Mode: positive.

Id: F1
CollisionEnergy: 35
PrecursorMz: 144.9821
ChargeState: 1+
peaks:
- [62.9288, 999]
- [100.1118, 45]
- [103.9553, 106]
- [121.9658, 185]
Likely inorganic or metal-containing ion. (p = 0.80) The spectrum may be mixed. RT = 10.9 min

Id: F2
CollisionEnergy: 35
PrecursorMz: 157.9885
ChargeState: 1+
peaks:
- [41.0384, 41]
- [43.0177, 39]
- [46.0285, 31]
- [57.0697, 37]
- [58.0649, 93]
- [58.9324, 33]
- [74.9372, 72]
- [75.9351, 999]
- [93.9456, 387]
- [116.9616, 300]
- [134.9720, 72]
Likely inorganic or metal-containing ion. (p = 0.80). RT = 10.9 min

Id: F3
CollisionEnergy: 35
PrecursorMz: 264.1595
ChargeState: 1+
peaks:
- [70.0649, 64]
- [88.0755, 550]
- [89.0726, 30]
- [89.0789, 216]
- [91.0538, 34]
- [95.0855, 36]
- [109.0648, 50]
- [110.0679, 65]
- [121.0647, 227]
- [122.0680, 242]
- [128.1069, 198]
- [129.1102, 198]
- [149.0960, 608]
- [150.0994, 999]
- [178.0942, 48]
Likely formula C15H21NO3 ([M+H]+, ion C15H22NO3+). Much of the strong signal is not assigned to this ion. RT = 10.9 min

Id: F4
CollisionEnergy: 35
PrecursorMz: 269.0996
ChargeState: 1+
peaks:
- [55.0540, 93, "C4H7+"]
- [59.0309, 149]
- [61.0102, 87, "C2H5S+"]
- [67.0540, 113, "C5H7+"]
- [69.0696, 192, "C5H9+"]
- [73.0466, 123]
- [75.0258, 150, "C3H7S+"]
- [77.0414, 127, "C3H9S+"]
- [79.0539, 107, "C6H7+"]
- [81.0696, 275, "C6H9+"]
- [91.0539, 140, "C7H7+"]
- [91.0571, 127]
- [93.0363, 82, "C3H9OS+"]
- [93.0696, 364, "C7H9+"]
- [95.0852, 260, "C7H11+"]
- [105.0696, 135, "C8H9+"]
- [107.0852, 214, "C8H11+"]
- [109.1008, 106]
- [119.0852, 175, "C9H11+"]
- [121.1009, 146, "C9H13+"]
- [123.0801, 126, "C8H11O+"]
- [133.1008, 82, "C10H13+"]
- [145.1009, 72, "C11H13+"]
- [213.0365, 276, "C13H9OS+"]
- [225.0367, 86, "C14H9OS+"]
- [240.0603, 67, "C15H12OS+•"]
- [241.0679, 446, "C15H13OS+"]
- [269.0992, 999, "C17H17OS+ precursor"]
Tentatively 2,4-Diethyl-thioxanthen-9-one, CCc1cc(CC)c2sc3ccccc3c(=O)c2c1 (C17H16OS, [M+H]+). (p = 0.58). RT = 10.9 min.
Possible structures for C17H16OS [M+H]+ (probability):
  2,4-Diethyl-thioxanthen-9-one, CCc1cc(CC)c2sc3ccccc3c(=O)c2c1 0.58
  other 0.42

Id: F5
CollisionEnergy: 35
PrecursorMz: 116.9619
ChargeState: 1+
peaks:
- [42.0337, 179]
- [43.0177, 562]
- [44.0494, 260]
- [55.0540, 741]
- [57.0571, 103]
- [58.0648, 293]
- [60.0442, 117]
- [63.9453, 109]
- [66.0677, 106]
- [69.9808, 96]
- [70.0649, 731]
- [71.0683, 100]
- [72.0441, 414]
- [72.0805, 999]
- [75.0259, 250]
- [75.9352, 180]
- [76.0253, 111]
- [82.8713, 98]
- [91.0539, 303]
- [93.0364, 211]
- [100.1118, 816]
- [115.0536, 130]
Formula: undetermined. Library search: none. RT = 10.9 min

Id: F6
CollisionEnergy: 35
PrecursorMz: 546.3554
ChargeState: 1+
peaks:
- [86.0963, 237, "C5H12N+"]
- [104.1069, 867, "C5H14NO+"]
- [124.9997, 103, "C2H6O4P+"]
- [184.0732, 999, "C5H15NO4P+"]
- [546.3544, 125, "C28H53NO7P+ precursor"]
Probably LPC 20:3, C28H52NO7P, as [M+H]+. (p = 0.70). RT = 11.0 min

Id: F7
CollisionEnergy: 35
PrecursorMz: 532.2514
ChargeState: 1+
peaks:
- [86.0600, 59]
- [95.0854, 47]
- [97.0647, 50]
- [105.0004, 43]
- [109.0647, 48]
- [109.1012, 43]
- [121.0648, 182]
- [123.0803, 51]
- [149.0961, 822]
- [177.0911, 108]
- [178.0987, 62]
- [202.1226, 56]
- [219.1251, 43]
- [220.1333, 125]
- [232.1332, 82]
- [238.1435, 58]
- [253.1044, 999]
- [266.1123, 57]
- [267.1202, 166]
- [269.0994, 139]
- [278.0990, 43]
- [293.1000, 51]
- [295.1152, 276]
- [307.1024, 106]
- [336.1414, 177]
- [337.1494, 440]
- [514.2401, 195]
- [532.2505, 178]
Mass differences fit H2O to 514.2401. Fragments with one fitting formula: 149.0961 C10H13O+, 123.0803 C8H11O+, 121.0648 C8H9O+, 97.0647 C6H9O+, 86.0600 C4H8NO+. Formula: undetermined. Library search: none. RT = 11.0 min

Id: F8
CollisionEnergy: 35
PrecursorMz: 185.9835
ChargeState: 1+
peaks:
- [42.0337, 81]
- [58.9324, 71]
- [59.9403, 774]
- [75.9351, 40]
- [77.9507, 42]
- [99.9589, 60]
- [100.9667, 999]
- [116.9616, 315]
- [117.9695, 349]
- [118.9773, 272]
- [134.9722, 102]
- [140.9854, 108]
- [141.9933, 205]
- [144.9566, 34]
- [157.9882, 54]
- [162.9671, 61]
Likely inorganic or metal-containing ion. (p = 0.80). RT = 11.0 min

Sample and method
Organism or sample type: Homo sapiens
Instrument: Thermo Orbitrap Fusion Lumos Tribrid
Study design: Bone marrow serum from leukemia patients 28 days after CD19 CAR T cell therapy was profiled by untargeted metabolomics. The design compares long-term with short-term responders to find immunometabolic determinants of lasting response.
Sample: time: day 28 after CAR T infusion; clinical group: leukemia, long-term responder to CD19 CAR T therapy; material: bone marrow serum; treatment: CD19 CAR T cell therapy; method: reversed-phase positive
Dataset: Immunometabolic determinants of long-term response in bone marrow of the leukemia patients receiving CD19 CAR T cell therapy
